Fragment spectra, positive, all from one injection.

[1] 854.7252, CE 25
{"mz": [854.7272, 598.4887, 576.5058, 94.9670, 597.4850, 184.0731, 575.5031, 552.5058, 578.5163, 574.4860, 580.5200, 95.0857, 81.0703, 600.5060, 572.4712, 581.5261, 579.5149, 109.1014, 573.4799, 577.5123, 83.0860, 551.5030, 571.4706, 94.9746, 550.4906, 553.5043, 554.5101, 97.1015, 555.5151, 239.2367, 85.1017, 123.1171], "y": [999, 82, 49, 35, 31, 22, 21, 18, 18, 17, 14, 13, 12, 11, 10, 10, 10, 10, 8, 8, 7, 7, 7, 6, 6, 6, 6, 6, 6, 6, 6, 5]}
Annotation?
Tentative composition C53H98NaO6+. What was isolated is the M+1 isotope of that ion. RT 16.5 min.

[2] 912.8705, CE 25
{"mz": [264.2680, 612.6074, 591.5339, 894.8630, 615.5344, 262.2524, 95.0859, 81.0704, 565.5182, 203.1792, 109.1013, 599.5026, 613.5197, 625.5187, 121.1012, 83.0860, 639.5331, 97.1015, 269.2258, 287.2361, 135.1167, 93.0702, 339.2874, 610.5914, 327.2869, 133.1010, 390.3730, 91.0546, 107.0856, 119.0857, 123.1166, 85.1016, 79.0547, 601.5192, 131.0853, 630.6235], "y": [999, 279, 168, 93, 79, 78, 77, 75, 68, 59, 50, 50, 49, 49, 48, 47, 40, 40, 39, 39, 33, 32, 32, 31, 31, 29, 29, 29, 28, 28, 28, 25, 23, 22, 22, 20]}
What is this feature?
By mass alone: 109.1013 C8H13+, 95.0859 C7H11+, 81.0704 C6H9+. RT 16.8 min.

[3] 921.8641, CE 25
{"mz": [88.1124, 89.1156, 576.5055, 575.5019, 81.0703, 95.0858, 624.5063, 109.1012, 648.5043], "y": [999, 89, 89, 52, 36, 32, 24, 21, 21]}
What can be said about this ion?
Tentative composition C58H114NO6+. What was isolated is the M+1 isotope of that ion. RT 16.9 min.

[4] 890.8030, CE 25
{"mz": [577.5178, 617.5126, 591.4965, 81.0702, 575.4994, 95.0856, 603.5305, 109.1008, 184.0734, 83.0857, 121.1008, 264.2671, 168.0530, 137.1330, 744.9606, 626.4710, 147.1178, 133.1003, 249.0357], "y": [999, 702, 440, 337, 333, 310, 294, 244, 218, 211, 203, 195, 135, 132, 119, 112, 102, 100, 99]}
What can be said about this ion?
Tentative composition C56H106NO6+. RT 16.6 min.

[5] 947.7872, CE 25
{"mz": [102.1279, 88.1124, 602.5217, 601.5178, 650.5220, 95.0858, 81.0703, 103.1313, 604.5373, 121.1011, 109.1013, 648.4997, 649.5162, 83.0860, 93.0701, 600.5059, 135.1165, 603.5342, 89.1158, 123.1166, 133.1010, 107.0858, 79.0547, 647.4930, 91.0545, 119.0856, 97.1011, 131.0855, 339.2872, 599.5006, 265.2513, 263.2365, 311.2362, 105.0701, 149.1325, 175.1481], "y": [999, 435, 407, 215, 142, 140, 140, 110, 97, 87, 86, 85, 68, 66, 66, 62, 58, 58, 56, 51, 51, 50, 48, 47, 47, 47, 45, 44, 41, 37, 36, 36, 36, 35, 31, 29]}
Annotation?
By mass alone: 135.1165 C10H15+, 133.1010 C10H13+, 123.1166 C9H15+, 121.1011 C9H13+, 109.1013 C8H13+, 102.1279 C6H16N+, 95.0858 C7H11+, 93.0701 C7H9+, 88.1124 C5H14N+, 83.0860 C6H11+, 81.0703 C6H9+. RT 16.8 min.

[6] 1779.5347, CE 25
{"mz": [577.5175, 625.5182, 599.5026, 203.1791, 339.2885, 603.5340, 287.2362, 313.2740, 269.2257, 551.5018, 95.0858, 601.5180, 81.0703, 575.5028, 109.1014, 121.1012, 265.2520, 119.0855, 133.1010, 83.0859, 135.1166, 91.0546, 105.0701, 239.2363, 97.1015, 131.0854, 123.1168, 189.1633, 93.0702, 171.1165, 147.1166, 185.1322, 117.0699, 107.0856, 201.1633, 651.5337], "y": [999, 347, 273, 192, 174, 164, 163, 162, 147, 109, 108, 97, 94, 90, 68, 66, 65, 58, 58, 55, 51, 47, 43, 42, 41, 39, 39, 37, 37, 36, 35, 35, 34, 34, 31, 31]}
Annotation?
Ion formula C114H204NO12+; adduct and structure open. Another ion of the same compound would help confirm this. Much of the strong signal is not assigned to this ion. RT 16.5 min.

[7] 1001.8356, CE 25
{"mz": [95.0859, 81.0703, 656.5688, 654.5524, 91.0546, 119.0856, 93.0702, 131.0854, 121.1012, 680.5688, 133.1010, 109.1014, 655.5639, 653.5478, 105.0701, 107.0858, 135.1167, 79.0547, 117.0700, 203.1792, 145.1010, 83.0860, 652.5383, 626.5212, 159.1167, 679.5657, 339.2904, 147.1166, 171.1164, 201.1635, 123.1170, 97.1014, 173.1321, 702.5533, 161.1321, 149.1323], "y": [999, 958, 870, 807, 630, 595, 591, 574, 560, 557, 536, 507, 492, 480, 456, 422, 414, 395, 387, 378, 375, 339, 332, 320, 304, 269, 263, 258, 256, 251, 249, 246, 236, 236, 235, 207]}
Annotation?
Tentative composition C65H110NO6+. RT 16.4 min.

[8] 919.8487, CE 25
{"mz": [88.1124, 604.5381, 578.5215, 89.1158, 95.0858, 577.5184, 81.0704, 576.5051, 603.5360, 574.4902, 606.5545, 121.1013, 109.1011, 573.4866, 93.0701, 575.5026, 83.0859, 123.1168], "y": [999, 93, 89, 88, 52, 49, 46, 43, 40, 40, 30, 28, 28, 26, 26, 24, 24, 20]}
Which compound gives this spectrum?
Ion formula C58H112NO6+; adduct and structure open. Class: Glycerolipids. What was isolated is the M+1 isotope of that ion. RT 16.6 min.

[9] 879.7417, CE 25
{"mz": [879.7385, 580.5339, 578.5192, 577.5161, 579.5275, 606.5517, 623.5001, 597.4849, 599.5007, 605.5419, 95.0858, 601.5178, 81.0703, 575.5012, 109.1013, 83.0860, 581.5302, 604.5291, 97.1015, 123.1166, 265.2520, 85.1015, 582.5377, 121.1012, 219.9233, 603.5237, 135.1168, 239.2367, 111.1167, 576.5074, 149.1323, 107.0858, 82.0735, 96.0891, 137.1322, 266.2554], "y": [999, 106, 98, 81, 75, 71, 71, 55, 50, 45, 44, 40, 36, 35, 26, 24, 21, 20, 20, 16, 14, 13, 13, 12, 12, 11, 10, 9, 8, 7, 7, 7, 7, 6, 6, 6], "annotation": ["C55H100NaO6+ (precursor)", "", "", "C35H70NaO4+", "", "", "C39H68NaO4+", "C37H66NaO4+", "C37H68NaO4+", "", "C7H11+", "", "C6H9+", "C35H68NaO4+", "C8H13+", "C6H11+", "", "", "C7H13+", "C9H15+", "C18H33O+", "C6H13+", "", "C9H13+", "", "", "C10H15+", "C16H31O+", "C8H15+", "", "C11H17+", "C8H11+", "", "", "C10H17+", ""]}
Annotation?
Ion formula C55H100NaO6+; adduct and structure open. Class: Glycerolipids. This scan alone may not settle the call. RT 16.7 min.

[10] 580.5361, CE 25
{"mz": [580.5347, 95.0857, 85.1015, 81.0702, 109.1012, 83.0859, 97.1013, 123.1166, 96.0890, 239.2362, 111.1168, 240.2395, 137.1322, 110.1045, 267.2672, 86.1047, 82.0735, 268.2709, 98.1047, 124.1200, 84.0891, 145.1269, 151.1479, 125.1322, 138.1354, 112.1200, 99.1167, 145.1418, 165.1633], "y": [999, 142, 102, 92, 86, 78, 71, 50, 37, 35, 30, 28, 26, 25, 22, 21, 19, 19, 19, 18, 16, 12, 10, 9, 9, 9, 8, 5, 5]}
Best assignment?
By mass alone: 151.1479 C11H19+, 137.1322 C10H17+, 125.1322 C9H17+, 123.1166 C9H15+, 111.1168 C8H15+, 109.1012 C8H13+, 99.1167 C7H15+, 97.1013 C7H13+, 95.0857 C7H11+, 85.1015 C6H13+, 83.0859 C6H11+, 81.0702 C6H9+. RT 16.9 min.

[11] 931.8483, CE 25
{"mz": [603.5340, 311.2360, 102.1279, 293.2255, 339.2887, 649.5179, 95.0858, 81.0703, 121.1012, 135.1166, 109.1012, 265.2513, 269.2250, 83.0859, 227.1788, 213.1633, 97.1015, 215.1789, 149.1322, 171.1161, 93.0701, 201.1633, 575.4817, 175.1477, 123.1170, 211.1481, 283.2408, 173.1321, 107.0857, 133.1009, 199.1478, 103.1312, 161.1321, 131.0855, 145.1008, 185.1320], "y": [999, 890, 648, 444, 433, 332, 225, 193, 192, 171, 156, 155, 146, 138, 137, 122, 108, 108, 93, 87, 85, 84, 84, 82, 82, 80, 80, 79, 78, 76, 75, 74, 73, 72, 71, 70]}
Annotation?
By mass alone: 173.1321 C13H17+, 161.1321 C12H17+, 149.1322 C11H17+, 145.1008 C11H13+, 135.1166 C10H15+, 133.1009 C10H13+, 131.0855 C10H11+, 123.1170 C9H15+, 121.1012 C9H13+, 109.1012 C8H13+, 107.0857 C8H11+, 102.1279 C6H16N+, 97.1015 C7H13+, 95.0858 C7H11+, 93.0701 C7H9+, 83.0859 C6H11+, 81.0703 C6H9+. RT 16.3 min.

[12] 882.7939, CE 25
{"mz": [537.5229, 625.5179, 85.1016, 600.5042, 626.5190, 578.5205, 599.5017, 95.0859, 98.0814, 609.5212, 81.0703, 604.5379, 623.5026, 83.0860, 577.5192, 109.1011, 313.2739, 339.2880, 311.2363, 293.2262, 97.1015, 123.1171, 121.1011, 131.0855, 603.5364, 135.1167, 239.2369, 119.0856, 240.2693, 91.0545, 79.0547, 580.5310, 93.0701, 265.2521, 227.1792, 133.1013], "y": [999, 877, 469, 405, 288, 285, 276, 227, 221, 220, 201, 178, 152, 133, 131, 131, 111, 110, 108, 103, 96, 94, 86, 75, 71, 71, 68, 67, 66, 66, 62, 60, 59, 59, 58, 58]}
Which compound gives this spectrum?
By mass alone: 135.1167 C10H15+, 133.1013 C10H13+, 131.0855 C10H11+, 123.1171 C9H15+, 121.1011 C9H13+, 119.0856 C9H11+, 109.1011 C8H13+, 97.1015 C7H13+, 95.0859 C7H11+, 93.0701 C7H9+, 91.0545 C7H7+, 85.1016 C6H13+, 83.0860 C6H11+, 81.0703 C6H9+, 79.0547 C6H7+. RT 16.8 min.

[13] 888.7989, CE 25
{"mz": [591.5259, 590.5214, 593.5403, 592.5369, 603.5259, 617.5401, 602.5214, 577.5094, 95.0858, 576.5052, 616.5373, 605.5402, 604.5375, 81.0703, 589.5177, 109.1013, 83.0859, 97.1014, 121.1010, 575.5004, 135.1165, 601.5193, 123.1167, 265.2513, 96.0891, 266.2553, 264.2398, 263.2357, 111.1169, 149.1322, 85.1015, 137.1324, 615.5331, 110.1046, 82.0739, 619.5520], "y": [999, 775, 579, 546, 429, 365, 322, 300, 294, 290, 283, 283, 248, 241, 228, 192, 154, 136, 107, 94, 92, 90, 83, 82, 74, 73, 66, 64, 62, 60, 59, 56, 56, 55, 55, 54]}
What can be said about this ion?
Ion formula C56H106NO6+; adduct and structure open. RT 16.7 min.

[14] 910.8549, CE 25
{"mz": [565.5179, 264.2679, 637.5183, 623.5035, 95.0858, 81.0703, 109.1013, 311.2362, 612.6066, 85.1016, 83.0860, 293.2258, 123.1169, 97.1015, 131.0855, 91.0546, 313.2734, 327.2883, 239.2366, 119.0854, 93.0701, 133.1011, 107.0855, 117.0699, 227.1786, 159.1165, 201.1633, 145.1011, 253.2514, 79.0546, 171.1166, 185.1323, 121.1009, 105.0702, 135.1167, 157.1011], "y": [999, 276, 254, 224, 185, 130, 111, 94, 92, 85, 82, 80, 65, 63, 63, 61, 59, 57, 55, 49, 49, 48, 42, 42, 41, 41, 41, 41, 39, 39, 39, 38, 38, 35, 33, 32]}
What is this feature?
By mass alone: 131.0855 C10H11+, 123.1169 C9H15+, 109.1013 C8H13+, 97.1015 C7H13+, 95.0858 C7H11+, 91.0546 C7H7+, 85.1016 C6H13+, 83.0860 C6H11+, 81.0703 C6H9+. The spectrum may be mixed. RT 16.5 min.

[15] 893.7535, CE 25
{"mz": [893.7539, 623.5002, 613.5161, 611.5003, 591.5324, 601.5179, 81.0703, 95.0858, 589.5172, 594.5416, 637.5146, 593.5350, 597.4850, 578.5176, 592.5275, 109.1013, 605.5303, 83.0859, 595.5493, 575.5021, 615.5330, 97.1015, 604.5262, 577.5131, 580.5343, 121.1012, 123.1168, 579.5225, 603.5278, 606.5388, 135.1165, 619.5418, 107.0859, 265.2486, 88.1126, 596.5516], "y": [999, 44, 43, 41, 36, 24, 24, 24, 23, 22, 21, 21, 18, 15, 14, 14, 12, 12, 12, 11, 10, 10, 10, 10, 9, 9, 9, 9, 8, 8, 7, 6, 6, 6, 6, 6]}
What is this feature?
By mass alone: 135.1165 C10H15+, 123.1168 C9H15+, 121.1012 C9H13+, 109.1013 C8H13+, 107.0859 C8H11+, 97.1015 C7H13+, 95.0858 C7H11+, 88.1126 C5H14N+, 83.0859 C6H11+, 81.0703 C6H9+. RT 16.8 min.

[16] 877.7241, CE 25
{"mz": [877.7239, 578.5190, 577.5153, 621.4850, 604.5353, 597.4862, 575.5024, 599.5019, 580.5325, 603.5268, 579.5224, 576.5046, 95.0859, 595.4689, 81.0704, 109.1015, 602.5151, 123.1171, 83.0861, 581.5307, 573.4863, 601.5129, 121.1015, 93.0703, 97.1016, 239.2363, 96.0891, 263.2364, 265.2516, 85.1018, 135.1168, 107.0857, 149.1326, 163.1482, 110.1046, 111.1172], "y": [999, 95, 75, 73, 71, 63, 57, 56, 49, 48, 47, 39, 31, 31, 30, 21, 18, 18, 17, 13, 12, 12, 11, 10, 10, 10, 9, 8, 8, 8, 8, 7, 7, 6, 6, 6], "annotation": ["C55H98NaO6+ (precursor)", "", "C35H70NaO4+", "C39H66NaO4+", "", "", "", "", "", "", "", "", "C7H11+", "C37H64NaO4+", "C6H9+", "C8H13+", "", "C9H15+", "C6H11+", "C40H69O2+", "", "", "C9H13+", "C7H9+", "C7H13+", "C16H31O+", "", "C18H31O+", "C16H34NaO+", "C6H13+", "C10H15+", "C8H11+", "C11H17+", "C12H19+", "", "C8H15+"]}
What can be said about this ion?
Ion formula C55H98NaO6+; adduct and structure open. Class: Glycerolipids. RT 16.4 min.

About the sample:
Instrument: Thermo Q Exactive Plus Orbitrap
Study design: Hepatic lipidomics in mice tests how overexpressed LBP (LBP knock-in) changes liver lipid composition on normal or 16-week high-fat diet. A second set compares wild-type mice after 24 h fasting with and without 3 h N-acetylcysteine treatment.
Run type: pooled QC
Method: positive mode, reversed phase C18
Sample: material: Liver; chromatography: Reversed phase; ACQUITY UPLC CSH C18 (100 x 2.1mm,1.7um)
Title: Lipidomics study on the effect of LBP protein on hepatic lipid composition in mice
